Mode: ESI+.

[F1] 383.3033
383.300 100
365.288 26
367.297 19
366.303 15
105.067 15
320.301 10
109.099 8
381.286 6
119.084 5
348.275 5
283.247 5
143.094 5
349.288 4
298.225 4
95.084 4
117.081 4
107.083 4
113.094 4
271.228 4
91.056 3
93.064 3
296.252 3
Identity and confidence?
Small ions: 119.084 C9H11+. No formula scored well. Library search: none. It comes off at 21.1 min.

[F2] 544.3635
491.316 100 C32H43O4+ (loss of 2 H2O + NH3)
121.063 60
492.319 40
509.317 10
473.311 7
527.338 7 C32H47O6+ (loss of NH3)
371.254 6 C24H35O3+
103.053 6 C8H7+
510.335 6
542.369 5
353.243 5 C24H33O2+
122.062 4
493.313 4
475.302 3
109.080 3
105.069 3
524.212 3
423.290 3
526.178 3
335.235 3
369.257 3
126.050 3
Best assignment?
Ion C32H50NO6+, likely [M+NH4]+ of C32H46O6; structure open. Likely class: Steroids and steroid derivatives. Confidence 0.84. It comes off at 21.3 min.

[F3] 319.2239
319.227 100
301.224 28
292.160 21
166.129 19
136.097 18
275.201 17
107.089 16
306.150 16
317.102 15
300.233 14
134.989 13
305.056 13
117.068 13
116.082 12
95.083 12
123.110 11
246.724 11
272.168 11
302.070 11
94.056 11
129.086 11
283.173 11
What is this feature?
Small ions: 136.097 C5H14NO3+. No formula scored well. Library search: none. It comes off at 21.3 min.

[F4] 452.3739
381.316 100 C27H41O+ (loss of H9NO3)
399.323 41 C27H43O2+ (loss of 2 H2O + NH3)
382.320 21
400.324 13
363.297 10
383.320 10
450.323 9
105.067 5
121.071 4
95.080 4
323.271 3
379.289 3
433.307 3
131.084 2
325.251 2
271.196 2
415.305 2
What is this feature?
Best ion formula, uncertain: C27H50NO4+. Confidence 0.66. It comes off at 21.3 min.
Chance of each structure for C27H46O4 [M+NH4]+: 7alpha,12alpha,24-trihydroxy-5beta-cholestan-3-one, CC(C)C(O)CCC(C)C1CCC2C3C(O)CC4CC(=O)CCC4(C)C3CC(O)C12C (0.04); 5alpha-Cholest-25-ene-3alpha,7alpha,12alpha,26-tetrol, CC(=CO)CCCC(C)C1CCC2C3C(O)CC4CC(O)CCC4(C)C3CC(O)C12C (0.04); 3alpha,12alpha,25-Trihydroxy-5beta-cholestan-7-one, CC(CCCC(C)(C)O)C1CCC2C3C(=O)CC4CC(O)CCC4(C)C3CC(O)C12C (0.03); not listed (0.89)

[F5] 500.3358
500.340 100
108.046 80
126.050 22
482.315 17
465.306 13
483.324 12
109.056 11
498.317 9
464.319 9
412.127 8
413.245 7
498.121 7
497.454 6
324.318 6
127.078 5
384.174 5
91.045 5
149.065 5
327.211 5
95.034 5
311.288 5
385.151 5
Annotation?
Small ions: 95.034 C3H3N4+. No formula scored well. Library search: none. It comes off at 21.3 min.

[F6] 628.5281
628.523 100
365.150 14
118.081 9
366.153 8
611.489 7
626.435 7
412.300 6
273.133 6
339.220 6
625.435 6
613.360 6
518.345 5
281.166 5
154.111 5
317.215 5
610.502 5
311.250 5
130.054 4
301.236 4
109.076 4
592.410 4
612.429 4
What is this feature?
Small ions: 109.076 C6H9N2+. No formula scored well. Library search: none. It comes off at 21.4 min.

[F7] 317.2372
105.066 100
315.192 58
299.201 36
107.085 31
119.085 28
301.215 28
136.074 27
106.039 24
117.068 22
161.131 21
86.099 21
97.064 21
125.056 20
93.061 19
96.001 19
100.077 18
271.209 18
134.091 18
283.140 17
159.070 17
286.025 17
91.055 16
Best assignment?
Small ions: 107.085 C8H11+. No formula scored well. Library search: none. It comes off at 21.4 min.

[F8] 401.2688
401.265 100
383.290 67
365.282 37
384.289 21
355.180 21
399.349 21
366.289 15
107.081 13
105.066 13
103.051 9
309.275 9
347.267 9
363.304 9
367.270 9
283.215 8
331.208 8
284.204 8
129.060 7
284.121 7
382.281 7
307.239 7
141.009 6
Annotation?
Best ion formula, uncertain: C23H38NaO4+. Another ion of the same compound would help confirm this. Some main peaks are unassigned, so the spectrum may be mixed. It comes off at 21.4 min.

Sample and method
Organism: Bacteria (unidentified marine isolate)
Mass spectrometer: micrOTOF-Q II
Insecticidal activity class: C
Material: bacterial culture extract
Method: C18 reverse phase, ESI positive, micrOTOF-Q II
Medium: A1 liquid medium
Extract: ethyl acetate
Study: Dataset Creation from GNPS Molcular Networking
